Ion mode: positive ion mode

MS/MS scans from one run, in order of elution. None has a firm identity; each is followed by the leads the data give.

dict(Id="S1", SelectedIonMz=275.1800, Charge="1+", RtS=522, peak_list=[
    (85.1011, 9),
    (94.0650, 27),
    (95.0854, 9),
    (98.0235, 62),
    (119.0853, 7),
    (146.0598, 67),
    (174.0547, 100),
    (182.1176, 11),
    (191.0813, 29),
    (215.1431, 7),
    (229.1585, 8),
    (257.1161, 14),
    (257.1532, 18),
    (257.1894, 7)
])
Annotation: Fragments with one fitting formula: 119.0853 C9H11+, 95.0854 C7H11+, 85.1011 C6H13+.

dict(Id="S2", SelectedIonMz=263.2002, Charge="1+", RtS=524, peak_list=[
    (81.0699, 43, "C6H9+"),
    (95.0854, 53, "C7H11+"),
    (107.0854, 42, "C8H11+"),
    (119.0854, 50, "C9H11+"),
    (121.1009, 43),
    (133.1009, 42),
    (145.1009, 49),
    (147.1165, 48, "C11H15+"),
    (159.1167, 43, "C12H15+"),
    (217.1584, 46, "C15H21O+"),
    (245.1166, 49),
    (245.1535, 100),
    (245.1895, 68, "C17H25O+"),
    (263.2000, 64, "precursor")
])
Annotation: Ion formula C17H27O2+; adduct and structure open. (p = 1.00)

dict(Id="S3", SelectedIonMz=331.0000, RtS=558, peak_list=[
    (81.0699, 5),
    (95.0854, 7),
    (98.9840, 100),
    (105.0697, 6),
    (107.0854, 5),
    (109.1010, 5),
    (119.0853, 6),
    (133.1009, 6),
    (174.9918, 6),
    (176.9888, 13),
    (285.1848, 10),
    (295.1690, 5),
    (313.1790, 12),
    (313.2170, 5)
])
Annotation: Fragments with one fitting formula: 119.0853 C9H11+, 107.0854 C8H11+, 105.0697 C8H9+, 95.0854 C7H11+.

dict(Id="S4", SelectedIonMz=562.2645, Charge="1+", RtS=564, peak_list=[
    (89.0597, 2),
    (107.0489, 4),
    (165.0545, 23, "C9H9O3+"),
    (179.0701, 7, "C10H11O3+"),
    (224.0829, 3),
    (239.1064, 29, "C16H15O2+"),
    (257.1167, 100, "C16H17O3+"),
    (389.1378, 12),
    (407.1481, 5),
    (431.1490, 3),
    (449.1590, 8, "C26H25O7+"),
    (481.1847, 3)
])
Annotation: Ion formula probably C29H40NO10+. (p = 0.66)

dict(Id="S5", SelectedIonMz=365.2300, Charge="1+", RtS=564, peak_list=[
    (81.0699, 17, "C6H9+"),
    (95.0854, 21, "C7H11+"),
    (107.0854, 17, "C8H11+"),
    (109.1011, 17, "C8H13+"),
    (119.0853, 16, "C9H11+"),
    (121.1010, 16),
    (133.1010, 15),
    (145.0857, 50),
    (149.0959, 19, "C10H13O+"),
    (203.1429, 16, "C14H19O+"),
    (215.1429, 100, "C15H19O+"),
    (233.1533, 51, "C15H21O2+"),
    (347.2177, 15),
    (365.2246, 32)
])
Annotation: C21H33O5+; most likely C21H32O5 as [M+H]+. No structure assigned. (p = 0.82)

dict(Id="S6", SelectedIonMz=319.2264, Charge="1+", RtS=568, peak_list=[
    (81.0699, 81, "C6H9+"),
    (95.0854, 99, "C7H11+"),
    (107.0854, 86, "C8H11+"),
    (109.1011, 88, "C8H13+"),
    (119.0854, 72, "C9H11+"),
    (121.1010, 75),
    (125.0959, 95, "C8H13O+"),
    (133.1009, 64),
    (145.1010, 88),
    (163.1116, 84, "C11H15O+"),
    (273.1850, 92, "C18H25O2+"),
    (301.1790, 100),
    (301.2151, 86, "C20H29O2+"),
    (319.2257, 87, "precursor")
])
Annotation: C20H31O3+; most likely C20H30O3 as [M+H]+. No structure assigned. (p = 0.85).
Candidates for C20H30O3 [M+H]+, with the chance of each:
Steviol, C=C1CC23CCC4C(C)(C(=O)O)CCCC4(C)C2CCC1(O)C3, p=0.08
CC1=CC(=O)C(=O)C(C)CC(CO)C(C)CC2C=C(C)C2CC1, p=0.05
not listed, p=0.87

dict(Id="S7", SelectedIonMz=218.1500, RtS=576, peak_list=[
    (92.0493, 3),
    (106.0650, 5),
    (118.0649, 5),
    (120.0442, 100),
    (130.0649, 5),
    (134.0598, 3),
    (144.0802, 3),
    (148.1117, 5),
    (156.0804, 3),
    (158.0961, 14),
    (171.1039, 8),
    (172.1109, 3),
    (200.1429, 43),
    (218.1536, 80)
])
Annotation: No confident match or formula.

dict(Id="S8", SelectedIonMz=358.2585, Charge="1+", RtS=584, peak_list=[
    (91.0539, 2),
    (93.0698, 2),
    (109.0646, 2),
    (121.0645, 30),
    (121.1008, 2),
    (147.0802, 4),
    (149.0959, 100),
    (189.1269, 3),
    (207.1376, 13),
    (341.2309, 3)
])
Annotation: Tentative formulas, best first: C19H36NO5+, score 0.86. If C19H36NO5+: peaks explained: 149.0959 C10H13O+, 121.0645 C8H9O+.

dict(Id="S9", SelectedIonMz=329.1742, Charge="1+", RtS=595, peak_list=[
    (81.0699, 51, "C6H9+"),
    (95.0853, 57, "C7H11+"),
    (105.0698, 31, "C8H9+"),
    (107.0854, 44, "C8H11+"),
    (109.1010, 60, "C8H13+"),
    (121.1009, 36),
    (123.1166, 35, "C9H15+"),
    (145.1008, 31),
    (283.1686, 41, "C19H23O2+"),
    (297.1476, 65, "C19H21O3+"),
    (311.1633, 75, "C20H23O3+"),
    (311.2012, 100),
    (311.2387, 29),
    (329.1733, 92, "precursor")
])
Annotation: Ion formula C20H25O4+; adduct and structure open. (p = 0.99)

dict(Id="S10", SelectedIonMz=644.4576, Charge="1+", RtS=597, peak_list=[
    (81.0697, 2),
    (87.0440, 43, "C4H7O2+"),
    (95.0853, 2),
    (99.0803, 2),
    (107.0852, 2),
    (115.0751, 6, "C6H11O2+"),
    (117.0908, 18, "C6H13O2+"),
    (119.0853, 3),
    (131.0701, 4, "C6H11O3+"),
    (131.1067, 3),
    (145.0857, 100),
    (175.1327, 7, "C9H19O3+"),
    (203.1273, 5, "C10H19O4+"),
    (447.3448, 3)
])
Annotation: C31H66NO12+; most likely C31H62O12 as [M+NH4]+. No structure assigned. (p = 0.87)

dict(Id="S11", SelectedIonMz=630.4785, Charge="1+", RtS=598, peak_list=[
    (81.0699, 4),
    (95.0854, 4),
    (97.0646, 4),
    (99.0806, 4, "C6H11O+"),
    (101.0959, 4, "C6H13O+"),
    (115.0751, 10, "C6H11O2+"),
    (117.0908, 27, "C6H13O2+"),
    (121.1010, 3),
    (123.0804, 4, "C8H11O+"),
    (131.1064, 100, "C7H15O2+"),
    (175.1326, 10, "C9H19O3+"),
    (189.1482, 26, "C10H21O3+"),
    (233.1749, 4, "C12H25O4+"),
    (447.3459, 6)
])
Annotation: C31H68NO11+; most likely C31H64O11 as [M+NH4]+. No structure assigned. A better scan would help confirm this. (p = 0.83)

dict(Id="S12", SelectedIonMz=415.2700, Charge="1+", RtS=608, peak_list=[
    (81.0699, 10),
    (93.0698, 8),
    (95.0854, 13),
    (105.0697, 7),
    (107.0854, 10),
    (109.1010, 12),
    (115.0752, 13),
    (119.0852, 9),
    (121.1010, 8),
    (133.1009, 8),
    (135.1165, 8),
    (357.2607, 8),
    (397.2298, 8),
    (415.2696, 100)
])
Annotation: Fragments with one fitting formula: 135.1165 C10H15+, 119.0852 C9H11+, 115.0752 C6H11O2+, 109.1010 C8H13+, 107.0854 C8H11+, 105.0697 C8H9+, 95.0854 C7H11+, 93.0698 C7H9+, 81.0699 C6H9+. Tentative formulas, best first: C23H35N4O3+, score 0.44; C22H39O7+, score 0.09.

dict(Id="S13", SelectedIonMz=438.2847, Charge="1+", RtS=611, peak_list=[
    (95.0854, 52, "C7H11+"),
    (99.0803, 34, "C6H11O+"),
    (107.0853, 35, "C8H11+"),
    (109.1010, 49, "C8H13+"),
    (113.0959, 57, "C7H13O+"),
    (115.0752, 42, "C6H11O2+"),
    (115.1116, 62, "C7H15O+"),
    (121.1010, 34),
    (127.1115, 33, "C8H15O+"),
    (173.1533, 100, "C10H21O2+"),
    (255.2100, 33, "C19H27+"),
    (385.2737, 33),
    (403.2838, 35),
    (421.2455, 44)
])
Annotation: C24H40NO6+; most likely C24H36O6 as [M+NH4]+. No structure assigned. (p = 0.83)

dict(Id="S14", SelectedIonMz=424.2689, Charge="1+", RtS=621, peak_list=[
    (81.0699, 49, "C6H9+"),
    (95.0853, 58, "C7H11+"),
    (103.0388, 35, "C4H7O3+"),
    (107.0854, 46, "C8H11+"),
    (109.1010, 52, "C8H13+"),
    (111.0439, 100, "C6H7O2+"),
    (119.0853, 37, "C9H11+"),
    (121.1009, 37),
    (145.1009, 39),
    (283.1688, 45),
    (311.1639, 40, "C20H23O3+"),
    (315.1960, 41),
    (375.2159, 53, "C22H31O5+"),
    (389.2676, 49)
])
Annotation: Ion formula probably C23H38NO6+. (p = 0.83)

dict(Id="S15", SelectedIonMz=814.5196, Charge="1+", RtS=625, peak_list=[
    (81.0699, 11, "C6H9+"),
    (95.0853, 30, "C7H11+"),
    (105.0700, 10, "C8H9+"),
    (107.0852, 12, "C8H11+"),
    (109.1010, 12, "C8H13+"),
    (119.0850, 10, "C9H11+"),
    (127.0756, 12, "C7H11O2+"),
    (133.1010, 12),
    (135.0796, 10, "C9H11O+"),
    (184.0732, 72, "C5H15NO4P+"),
    (199.0726, 47, "C6H16O5P+"),
    (299.1623, 57),
    (399.2497, 100, "C18H40O7P+"),
    (421.2311, 11)
])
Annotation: [2M+NH4]+ of C18H39O7P; best candidate, uncertain: Tri(butoxyethyl)phosphate, CCCCOCCOP(=O)(OCCOCCCC)OCCOCCCC. This ion alone may not settle the call. (p = 0.59)

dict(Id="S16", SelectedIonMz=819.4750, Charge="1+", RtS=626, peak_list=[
    (81.0699, 7, "C6H9+"),
    (93.0698, 7, "C7H9+"),
    (95.0853, 13, "C7H11+"),
    (101.0595, 14, "C5H9O2+"),
    (104.1068, 13),
    (107.0851, 5, "C8H11+"),
    (115.0753, 5, "C6H11O2+"),
    (117.0907, 17, "C6H13O2+"),
    (119.0853, 6, "C9H11+"),
    (146.9813, 13),
    (184.0730, 11, "C9H12O4+•"),
    (189.1272, 5, "C13H17O+"),
    (321.1437, 19, "C12H27NaO6P+"),
    (421.2322, 100, "C18H39NaO7P+")
])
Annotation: Ion formula C36H78NaO14P2+; adduct and structure open. A better scan would help confirm this. (p = 0.91)

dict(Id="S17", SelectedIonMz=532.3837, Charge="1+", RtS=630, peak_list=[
    (93.0697, 2),
    (109.0646, 2),
    (115.0753, 2),
    (117.0908, 4),
    (121.0646, 26, "C8H9O+"),
    (133.0645, 3),
    (147.0802, 6, "C10H11O+"),
    (149.0959, 100, "C10H13O+"),
    (189.1270, 5, "C13H17O+"),
    (191.1426, 5, "C13H19O+"),
    (207.1376, 18, "C13H19O2+")
])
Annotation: C28H54NO8+; most likely C28H50O8 as [M+NH4]+. No structure assigned. A better scan would help confirm this. (p = 0.89).
Candidates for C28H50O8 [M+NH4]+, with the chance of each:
CC(C)(C)CC(C)(C)c1ccc(OCCOCCOCCOCCOCCOCCOCCO)cc1, p=0.28
not listed, p=0.72

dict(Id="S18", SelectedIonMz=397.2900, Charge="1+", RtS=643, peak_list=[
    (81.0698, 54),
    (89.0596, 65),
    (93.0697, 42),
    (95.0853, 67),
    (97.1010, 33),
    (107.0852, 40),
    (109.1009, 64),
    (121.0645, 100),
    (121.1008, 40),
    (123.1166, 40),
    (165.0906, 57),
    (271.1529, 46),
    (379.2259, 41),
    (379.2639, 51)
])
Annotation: Fragments with one fitting formula: 123.1166 C9H15+, 121.0645 C8H9O+, 109.1009 C8H13+, 107.0852 C8H11+, 97.1010 C7H13+, 95.0853 C7H11+, 93.0697 C7H9+, 89.0596 C4H9O2+, 81.0698 C6H9+.

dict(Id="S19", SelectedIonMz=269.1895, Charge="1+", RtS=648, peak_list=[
    (95.0853, 18, "C7H11+"),
    (119.0852, 1, "C9H11+"),
    (121.0644, 2, "C8H9O+"),
    (147.0800, 1, "C10H11O+"),
    (147.1164, 1, "C11H15+"),
    (173.0957, 1, "C12H13O+"),
    (175.1113, 10, "C12H15O+"),
    (187.1114, 1, "C13H15O+"),
    (189.1270, 1, "C13H17O+"),
    (213.1267, 1, "C15H17O+"),
    (225.1270, 1, "C16H17O+"),
    (227.1429, 1, "C16H19O+"),
    (240.1504, 1),
    (269.1891, 100, "precursor")
])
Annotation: Ion formula probably C19H25O+. This spectrum alone may not be enough to confirm it. (p = 0.84)

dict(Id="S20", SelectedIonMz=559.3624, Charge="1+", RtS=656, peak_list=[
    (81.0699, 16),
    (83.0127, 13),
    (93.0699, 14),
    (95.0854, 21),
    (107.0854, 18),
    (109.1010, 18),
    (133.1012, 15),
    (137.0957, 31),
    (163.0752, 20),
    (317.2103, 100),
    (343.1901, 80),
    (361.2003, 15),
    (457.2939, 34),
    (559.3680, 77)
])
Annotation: Tentative formulas, best first: C33H51O7+, score 0.90. If C33H51O7+: fragments: 457.2939 C28H41O5+, 361.2003 C21H29O5+, 343.1901 C21H27O4+, 317.2103 C20H29O3+, 163.0752 C10H11O2+, 137.0957 C9H13O+, 109.1010 C8H13+, 107.0854 C8H11+, 95.0854 C7H11+, 93.0699 C7H9+, 83.0127 C4H3O2+, 81.0699 C6H9+.

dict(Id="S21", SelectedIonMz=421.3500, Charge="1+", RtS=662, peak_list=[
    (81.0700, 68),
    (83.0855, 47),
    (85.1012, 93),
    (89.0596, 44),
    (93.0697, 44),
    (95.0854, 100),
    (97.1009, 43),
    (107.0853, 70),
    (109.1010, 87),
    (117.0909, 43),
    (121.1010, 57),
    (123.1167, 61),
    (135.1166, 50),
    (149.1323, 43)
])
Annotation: Fragments with one fitting formula: 149.1323 C11H17+, 135.1166 C10H15+, 123.1167 C9H15+, 117.0909 C6H13O2+, 109.1010 C8H13+, 107.0853 C8H11+, 97.1009 C7H13+, 95.0854 C7H11+, 93.0697 C7H9+, 89.0596 C4H9O2+, 85.1012 C6H13+, 83.0855 C6H11+, 81.0700 C6H9+.

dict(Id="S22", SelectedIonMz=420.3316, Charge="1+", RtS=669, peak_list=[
    (81.0700, 8, "C6H9+"),
    (93.0698, 5, "C7H9+"),
    (95.0854, 12, "C7H11+"),
    (107.0856, 6, "C8H11+"),
    (109.1012, 13, "C8H13+"),
    (119.0854, 6, "C9H11+"),
    (121.1009, 7),
    (123.1164, 5, "C9H15+"),
    (135.1168, 6, "C10H15+"),
    (149.1320, 5, "C11H17+"),
    (171.1376, 100, "C10H19O2+"),
    (371.2597, 6),
    (385.3123, 10),
    (403.3223, 7)
])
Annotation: [M+NH4]+ of C22H42O6; a weak lead is Triethylene glycol bis(2-ethylhexanoate), CCCCC(CC)C(=O)OCCOCCOCCOC(=O)C(CC)CCCC or something close to it. (p = 0.58).
Candidates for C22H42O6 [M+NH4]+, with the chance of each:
Triethylene glycol bis(2-ethylhexanoate), CCCCC(CC)C(=O)OCCOCCOCCOC(=O)C(CC)CCCC, p=0.34
2-[2-(2-octanoyloxyethoxy)ethoxy]ethyl octanoate, CCCCCCCC(=O)OCCOCCOCCOC(=O)CCCCCCC, p=0.09
not listed, p=0.57

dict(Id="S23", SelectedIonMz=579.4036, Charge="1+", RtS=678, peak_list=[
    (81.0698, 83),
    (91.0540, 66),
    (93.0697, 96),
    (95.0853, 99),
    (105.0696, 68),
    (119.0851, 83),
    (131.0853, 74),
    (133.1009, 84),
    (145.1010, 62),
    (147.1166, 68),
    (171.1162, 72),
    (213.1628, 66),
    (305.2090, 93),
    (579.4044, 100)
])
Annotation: Fragments with one fitting formula: 171.1162 C13H15+, 147.1166 C11H15+, 131.0853 C10H11+, 119.0851 C9H11+, 105.0696 C8H9+, 95.0853 C7H11+, 93.0697 C7H9+, 91.0540 C7H7+, 81.0698 C6H9+.

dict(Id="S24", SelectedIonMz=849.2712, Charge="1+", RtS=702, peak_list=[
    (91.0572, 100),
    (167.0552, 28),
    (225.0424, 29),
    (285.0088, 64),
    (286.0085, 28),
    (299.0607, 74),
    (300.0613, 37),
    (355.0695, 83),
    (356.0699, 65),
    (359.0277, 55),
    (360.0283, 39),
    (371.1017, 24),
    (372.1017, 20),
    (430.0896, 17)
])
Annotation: Reads as siloxane background ion. (p = 0.95)

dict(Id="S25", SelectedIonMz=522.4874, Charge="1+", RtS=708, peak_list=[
    (81.0698, 6, "C6H9+"),
    (93.0697, 5, "C7H9+"),
    (94.0651, 8, "C6H8N+"),
    (95.0855, 7, "C7H11+"),
    (107.0854, 4),
    (109.1010, 5, "C8H13+"),
    (119.0855, 5, "C9H11+"),
    (133.1007, 4),
    (143.1062, 5, "C8H15O2+"),
    (250.2532, 7, "C17H32N+"),
    (262.2521, 100, "C18H32N+"),
    (280.2624, 12, "C18H34NO+"),
    (311.2938, 2),
    (504.4760, 6, "C33H62NO2+")
])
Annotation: Tentatively the lipid Cer 33:2;O2 (C33H63NO3, [M+H]+). (p = 0.67)

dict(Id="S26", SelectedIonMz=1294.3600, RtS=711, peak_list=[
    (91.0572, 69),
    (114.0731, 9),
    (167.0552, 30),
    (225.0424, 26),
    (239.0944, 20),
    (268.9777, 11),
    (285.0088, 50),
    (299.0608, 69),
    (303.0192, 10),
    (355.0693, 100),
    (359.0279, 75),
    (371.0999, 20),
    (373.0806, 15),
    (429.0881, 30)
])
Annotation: Reads as siloxane background ion. (p = 0.95)

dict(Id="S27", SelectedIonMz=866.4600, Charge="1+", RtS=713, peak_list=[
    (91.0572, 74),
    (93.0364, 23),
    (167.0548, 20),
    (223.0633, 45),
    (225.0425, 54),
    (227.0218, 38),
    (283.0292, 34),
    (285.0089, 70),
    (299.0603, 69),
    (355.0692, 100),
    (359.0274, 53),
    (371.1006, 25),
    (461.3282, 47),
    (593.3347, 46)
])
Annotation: Reads as siloxane background ion. (p = 0.95)

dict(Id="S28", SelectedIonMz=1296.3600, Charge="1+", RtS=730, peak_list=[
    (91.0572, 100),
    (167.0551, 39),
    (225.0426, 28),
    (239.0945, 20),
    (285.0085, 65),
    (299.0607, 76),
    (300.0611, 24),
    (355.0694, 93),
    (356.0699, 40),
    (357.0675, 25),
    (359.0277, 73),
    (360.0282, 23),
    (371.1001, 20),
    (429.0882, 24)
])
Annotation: Reads as siloxane background ion. (p = 0.95)

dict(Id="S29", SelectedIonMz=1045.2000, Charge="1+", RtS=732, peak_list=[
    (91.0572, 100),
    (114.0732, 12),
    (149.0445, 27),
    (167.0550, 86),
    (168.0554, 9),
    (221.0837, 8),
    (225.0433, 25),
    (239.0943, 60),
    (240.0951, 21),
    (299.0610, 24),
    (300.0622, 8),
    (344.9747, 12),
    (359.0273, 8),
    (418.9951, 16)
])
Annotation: Fragments with one fitting formula: 168.0554 C10H6N3+, 149.0445 C5H9O5+.
